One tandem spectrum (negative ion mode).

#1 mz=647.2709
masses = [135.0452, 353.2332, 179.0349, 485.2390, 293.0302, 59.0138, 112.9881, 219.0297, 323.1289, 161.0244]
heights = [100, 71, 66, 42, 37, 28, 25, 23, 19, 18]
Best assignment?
Ion formula probably C33H43O13-. (p = 0.86). Collision energy 27.5.

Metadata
Study organism: Pterocarpus macrocarpus
Instrument: Q Exactive
Project: Reference metabolome of Pterocarpus macrocarpus, several tissues, redundant spectra removed
